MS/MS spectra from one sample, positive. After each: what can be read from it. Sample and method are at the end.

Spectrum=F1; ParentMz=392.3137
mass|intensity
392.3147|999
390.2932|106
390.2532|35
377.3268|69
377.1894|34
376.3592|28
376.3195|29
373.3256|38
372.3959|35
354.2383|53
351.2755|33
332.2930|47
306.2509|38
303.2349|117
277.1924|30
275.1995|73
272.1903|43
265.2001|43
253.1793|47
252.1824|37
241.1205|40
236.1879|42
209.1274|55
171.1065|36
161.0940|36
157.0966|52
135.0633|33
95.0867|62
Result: The ion is C22H43NNaO3+. Another ion of the same compound would help confirm this. tR 453 s.

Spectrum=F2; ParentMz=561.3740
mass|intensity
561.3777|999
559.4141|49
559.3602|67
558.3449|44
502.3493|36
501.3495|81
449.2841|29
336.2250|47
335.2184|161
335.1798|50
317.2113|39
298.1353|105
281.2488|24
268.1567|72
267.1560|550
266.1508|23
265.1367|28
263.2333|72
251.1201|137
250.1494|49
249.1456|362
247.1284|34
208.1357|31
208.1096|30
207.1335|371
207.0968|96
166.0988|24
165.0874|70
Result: Ion formula probably C31H54NaO7+. (p = 0.53). tR 442 s.
Fragment ions: 165.0874 C8H14NaO2+; 207.0968 C10H16NaO3+; 207.1335 C11H20NaO2+; 247.1284 C13H20NaO3+; 263.2333 C16H32NaO+; 281.2488 C18H33O2+; 335.1798 C17H28NaO5+; 449.2841 C24H42NaO6+ loss of C7H12O; 501.3495 C29H50NaO5+ loss of C2H4O2; 561.3777 C31H54NaO7+ (precursor)

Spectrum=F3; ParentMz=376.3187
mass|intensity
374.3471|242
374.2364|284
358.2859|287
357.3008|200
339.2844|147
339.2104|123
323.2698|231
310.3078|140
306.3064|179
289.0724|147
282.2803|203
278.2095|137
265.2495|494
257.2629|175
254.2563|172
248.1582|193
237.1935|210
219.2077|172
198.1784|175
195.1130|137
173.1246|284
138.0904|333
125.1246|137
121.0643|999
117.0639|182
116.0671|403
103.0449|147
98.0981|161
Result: By mass alone: 117.0639 C4H9N2O2+, 98.0981 C6H12N+. tR 443 s.

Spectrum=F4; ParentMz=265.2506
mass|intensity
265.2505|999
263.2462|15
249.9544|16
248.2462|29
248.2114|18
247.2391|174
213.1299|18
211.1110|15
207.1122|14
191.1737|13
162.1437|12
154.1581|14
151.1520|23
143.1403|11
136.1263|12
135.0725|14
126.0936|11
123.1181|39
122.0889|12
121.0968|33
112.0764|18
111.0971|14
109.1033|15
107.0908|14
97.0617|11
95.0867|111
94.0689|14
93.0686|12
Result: Ion formula probably C18H33O+. This scan alone may not settle the call. (p = 0.80). tR 438 s.
Fragment ions: 93.0686 C7H9+ loss of C11H24O; 95.0867 C7H11+ loss of C11H22O; 123.1181 C9H15+ loss of C9H18O; 247.2391 C18H31+ loss of H2O; 265.2505 C18H33O+ (precursor)

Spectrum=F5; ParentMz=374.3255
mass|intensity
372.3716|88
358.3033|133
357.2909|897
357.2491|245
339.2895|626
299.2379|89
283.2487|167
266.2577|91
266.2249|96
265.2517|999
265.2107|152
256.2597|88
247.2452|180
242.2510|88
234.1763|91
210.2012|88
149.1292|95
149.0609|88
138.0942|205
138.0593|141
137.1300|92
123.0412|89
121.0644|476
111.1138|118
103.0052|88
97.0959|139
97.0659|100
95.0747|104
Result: Tentatively the lipid MG 18:1 (C21H40O4, [M+NH4]+). (p = 0.58). tR 439 s.
Fragment ions: 97.0659 C6H9O+; 121.0644 C8H9O+; 265.2517 C18H33O+ loss of C3H11NO3; 339.2895 C21H39O3+ loss of H2O + NH3

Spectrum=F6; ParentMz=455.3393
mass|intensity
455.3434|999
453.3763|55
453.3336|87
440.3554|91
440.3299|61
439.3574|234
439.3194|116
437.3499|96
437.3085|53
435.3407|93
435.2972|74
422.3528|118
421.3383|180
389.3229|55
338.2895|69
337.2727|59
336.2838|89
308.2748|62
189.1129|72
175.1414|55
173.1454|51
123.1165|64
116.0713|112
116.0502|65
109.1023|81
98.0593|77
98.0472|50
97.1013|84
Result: By mass alone: 116.0713 C5H10NO2+, 109.1023 C8H13+, 97.1013 C7H13+. tR 437 s.

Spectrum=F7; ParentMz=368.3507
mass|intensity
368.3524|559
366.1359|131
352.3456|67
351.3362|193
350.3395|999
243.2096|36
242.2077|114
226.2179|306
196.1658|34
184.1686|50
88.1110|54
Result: Mass differences fit H2O to 350.3395. Ranked ion formulas (unconfirmed): C23H46NO2+ (score 0.94, explains 52%). The first would be C23H45NO2 as [M+H]+. Under C23H46NO2+: fragment formulas: 350.3395 C23H44NO+, 226.2179 C14H28NO+, 184.1686 C11H22NO+, 88.1110 C5H14N+. tR 446 s.

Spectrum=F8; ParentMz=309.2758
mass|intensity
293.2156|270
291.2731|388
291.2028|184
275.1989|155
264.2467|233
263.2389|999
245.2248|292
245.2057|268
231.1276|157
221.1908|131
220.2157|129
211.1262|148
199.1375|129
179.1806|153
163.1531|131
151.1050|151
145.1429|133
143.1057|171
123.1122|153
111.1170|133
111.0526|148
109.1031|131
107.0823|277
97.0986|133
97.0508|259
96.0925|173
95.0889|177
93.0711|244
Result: Ion formula probably C20H37O2+. Much of the strong signal is not assigned to this ion. tR 443 s.

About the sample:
Source given for the study: environmental samples
Instrument: maXis
Sample metadata: setting: semi-arid steppe facility; treatment: cadaver decomposition; material: soil swab near human cadaver; method: reverse phase C18, positive ESI, maXis II
Project: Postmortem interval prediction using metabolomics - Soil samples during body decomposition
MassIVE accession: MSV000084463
